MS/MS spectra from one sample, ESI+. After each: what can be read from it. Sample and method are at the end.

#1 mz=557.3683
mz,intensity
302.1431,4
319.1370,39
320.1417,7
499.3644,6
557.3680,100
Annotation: Likely CCCCCCCCCCCCCCCC(=O)OCCOCCOCCOCCOCCOCC(=O)O or a close isomer (C28H54O9, [M+Na]+). tR 517 s.
Candidates for C28H54O9 [M+Na]+, with the chance of each: CCCCCCCCCCCCCCCC(=O)OCCOCCOCCOCCOCCOCC(=O)O, p=0.74; other, p=0.26

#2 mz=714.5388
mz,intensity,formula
133.0855,4,C6H13O3+
283.2625,100,C18H35O2+
284.2664,21,
Annotation: Likely CCCCCCCCCCCCCCCC(=O)OCCOCCOCCOCCOCCOCCOCCOCCOCCOCCO or a close isomer (C36H72O12, [M+NH4]+). Class: Fatty Acyls. tR 509 s.
Candidates for C36H72O12 [M+NH4]+, with the chance of each: CCCCCCCCCCCCCCCC(=O)OCCOCCOCCOCCOCCOCCOCCOCCOCCOCCO, p=0.74; other, p=0.26

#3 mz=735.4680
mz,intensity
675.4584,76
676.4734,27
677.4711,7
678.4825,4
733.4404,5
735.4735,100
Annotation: Composition C36H72KO12+; not identified further. Another ion of the same compound would help confirm this. tR 512 s.

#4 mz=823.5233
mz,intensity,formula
176.0675,4,
210.8844,4,
311.1122,4,C15H19O7+
662.7903,4,
763.4962,4,C38H76KO12+
763.5305,4,
765.5052,5,C38H78KO12+
821.5248,13,
823.5163,100,C40H80KO14+ precursor
Annotation: Ion formula probably C40H80KO14+. Another ion of the same compound would help confirm this. tR 505 s.

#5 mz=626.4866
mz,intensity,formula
283.2627,100,C18H35O2+
284.2673,22,
623.0341,8,
Annotation: Likely CCCCCCCCCCCCCCCC(=O)OCCOCCOCCOCCOCCOCCOCCOCCO or a close isomer (C32H64O10, [M+NH4]+). Class: Fatty Acyls. tR 515 s.
Candidates for C32H64O10 [M+NH4]+, with the chance of each: CCCCCCCCCCCCCCCC(=O)OCCOCCOCCOCCOCCOCCOCCOCCO, p=0.78; other, p=0.22

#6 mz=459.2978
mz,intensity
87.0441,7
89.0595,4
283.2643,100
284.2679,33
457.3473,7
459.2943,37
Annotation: Ranked ion formulas (unconfirmed): C23H44N2O5P+ (score 0.17, explains 84%). Mass differences fit C6H8O6 to 283.2643. Low-mass fragments fit 87.0441 C4H7O2+. tR 499 s.

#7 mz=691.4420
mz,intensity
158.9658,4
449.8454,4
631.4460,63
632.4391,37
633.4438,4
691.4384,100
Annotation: Composition C34H68KO11+; not identified further. Another ion of the same compound would help confirm this. tR 515 s.

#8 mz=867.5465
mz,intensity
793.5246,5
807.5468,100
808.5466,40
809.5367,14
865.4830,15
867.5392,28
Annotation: Ion formula probably C42H84KO15+. Another ion of the same compound would help confirm this. tR 505 s.

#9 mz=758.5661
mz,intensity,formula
133.0858,6,C6H13O3+
283.2627,100,C18H35O2+
284.2659,19,
Annotation: Likely CCCCCCCCCCCCCCCC(=O)OCCOCCOCCOCCOCCOCCOCCOCCOCCOCCOCCO or a close isomer (C38H76O13, [M+NH4]+). Class: Fatty Acyls. tR 507 s.
Candidates for C38H76O13 [M+NH4]+, with the chance of each: CCCCCCCCCCCCCCCC(=O)OCCOCCOCCOCCOCCOCCOCCOCCOCCOCCOCCO, p=0.72; other, p=0.28

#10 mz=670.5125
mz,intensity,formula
133.0861,6,C6H13O3+
283.2630,100,C18H35O2+
284.2663,18,
Annotation: Likely CCCCCCCCCCCCCCCC(=O)OCCOCCOCCOCCOCCOCCOCCOCCOCCO or a close isomer (C34H68O11, [M+NH4]+). Class: Fatty Acyls. tR 512 s.
Candidates for C34H68O11 [M+NH4]+, with the chance of each: CCCCCCCCCCCCCCCC(=O)OCCOCCOCCOCCOCCOCCOCCOCCOCCO, p=0.71; other, p=0.29

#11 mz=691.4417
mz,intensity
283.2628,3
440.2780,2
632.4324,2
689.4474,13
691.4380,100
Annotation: Composition C34H68KO11+; not identified further. Another ion of the same compound would help confirm this. tR 513 s.

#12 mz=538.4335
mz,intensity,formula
283.2640,100,C18H35O2+
284.2655,28,
Annotation: Likely CCCCCCCCCCCCCCCC(=O)OCCOCCOCCOCCOCCOCCO or a close isomer (C28H56O8, [M+NH4]+). Class: Fatty Acyls. tR 521 s.
Candidates for C28H56O8 [M+NH4]+, with the chance of each: CCCCCCCCCCCCCCCC(=O)OCCOCCOCCOCCOCCOCCO, p=0.71; other, p=0.29

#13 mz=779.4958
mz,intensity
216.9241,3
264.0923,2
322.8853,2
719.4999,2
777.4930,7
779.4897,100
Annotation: Ion formula probably C38H76KO13+. Another ion of the same compound would help confirm this. tR 508 s.

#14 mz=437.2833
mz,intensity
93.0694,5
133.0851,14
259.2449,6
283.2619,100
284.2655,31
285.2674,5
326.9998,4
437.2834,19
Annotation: Ranked ion formulas (unconfirmed): C25H42O4P+ (score 0.64, explains 93%). If right, neutral C25H41O4P, [M+H]+. If C25H42O4P+: assigned ions: 259.2449 C19H31+, 93.0694 C7H9+. tR 502 s.

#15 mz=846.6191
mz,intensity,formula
133.0849,5,C6H13O3+
177.1117,8,C8H17O4+
221.1371,6,C10H21O5+
283.2636,100,C18H35O2+
284.2642,17,
415.3445,5,
846.6163,6,C42H88NO15+ precursor
Annotation: Likely CCCCCCCCCCCCCCCC(=O)OCCOCCOCCOCCOCCOCCOCCOCCOCCOCCOCCOCCOCCO or a close isomer (C42H84O15, [M+NH4]+). tR 505 s.
Candidates for C42H84O15 [M+NH4]+, with the chance of each: CCCCCCCCCCCCCCCC(=O)OCCOCCOCCOCCOCCOCCOCCOCCOCCOCCOCCOCCOCCO, p=0.71; other, p=0.29

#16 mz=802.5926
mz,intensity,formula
133.0854,10,C6H13O3+
177.1133,5,C8H17O4+
283.2626,100,C18H35O2+
284.2657,19,
Annotation: Likely CCCCCCCCCCCCCCCC(=O)OCCOCCOCCOCCOCCOCCOCCOCCOCCOCCOCCOCCO or a close isomer (C40H80O14, [M+NH4]+). Class: Fatty Acyls. tR 506 s.
Candidates for C40H80O14 [M+NH4]+, with the chance of each: CCCCCCCCCCCCCCCC(=O)OCCOCCOCCOCCOCCOCCOCCOCCOCCOCCOCCOCCO, p=0.71; other, p=0.29

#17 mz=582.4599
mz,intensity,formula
283.2629,100,C18H35O2+
284.2674,18,
Annotation: Likely CCCCCCCCCCCCCCCC(=O)OCCOCCOCCOCCOCCOCCOCCO or a close isomer (C30H60O9, [M+NH4]+). Class: Fatty Acyls. tR 517 s.
Candidates for C30H60O9 [M+NH4]+, with the chance of each: CCCCCCCCCCCCCCCC(=O)OCCOCCOCCOCCOCCOCCOCCO, p=0.75; other, p=0.25

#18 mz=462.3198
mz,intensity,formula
95.0846,5,C7H11+
137.1366,6,
185.1864,7,
311.2963,100,C20H39O2+
312.2935,15,
385.2337,6,C24H33O4+
Annotation: Ion formula probably C27H44NO5+. This scan alone may not settle the call. tR 545 s.
Candidates for C27H40O5 [M+NH4]+, with the chance of each: CC1CCC2(OC1)OC1CC3C4CCC5CC(O)CCC5(C)C4C(=O)C(=O)C3(C)C1C2C, p=0.06; Nummularogenin, CC1CCC2(OC1)OC1CC3C4CCC5CC(O)C(=O)CC5(C)C4CC(=O)C3(C)C1C2C, p=0.04; other, p=0.90

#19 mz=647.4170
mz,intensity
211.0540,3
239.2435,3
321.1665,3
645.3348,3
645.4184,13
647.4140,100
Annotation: Ion formula probably C32H64KO10+. Another ion of the same compound would help confirm this. tR 515 s.

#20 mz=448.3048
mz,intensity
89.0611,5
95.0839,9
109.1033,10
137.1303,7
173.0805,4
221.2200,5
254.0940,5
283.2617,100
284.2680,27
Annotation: Ranked ion formulas (unconfirmed): C26H42NO5+ (score 0.44, explains 67%). Low-mass fragments fit 89.0611 C4H9O2+. tR 502 s.

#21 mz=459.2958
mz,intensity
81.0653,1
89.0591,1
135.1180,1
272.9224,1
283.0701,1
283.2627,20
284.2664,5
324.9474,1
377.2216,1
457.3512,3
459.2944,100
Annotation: Mass differences fit C6H8O6 to 283.2627. Low-mass fragments fit 135.1180 C10H15+, 89.0591 C4H9O2+. tR 502 s.

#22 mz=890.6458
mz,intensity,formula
131.0710,6,C6H11O3+
133.0853,28,C6H13O3+
177.1121,11,C8H17O4+
221.1361,6,C10H21O5+
283.2629,100,C18H35O2+
284.2652,31,
285.2745,5,
890.6547,5,
Annotation: [M+NH4]+ of C44H88O16; a weak lead is CCCCCCCCCCCCCCCC(=O)OCCOCCOCCOCCOCCOCCOCCOCCOCCOCCOCCOCCOCCOCCO or something close to it. Class: Fatty Acyls. tR 502 s.
Candidates for C44H88O16 [M+NH4]+, with the chance of each: CCCCCCCCCCCCCCCC(=O)OCCOCCOCCOCCOCCOCCOCCOCCOCCOCCOCCOCCOCCOCCO, p=0.66; other, p=0.34

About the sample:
Acquired on: maXis
This injection: treatment: Glycocholic acid; setting: bioreactor; time: 0 h
Project: Bile Acid Bioreactor Samples
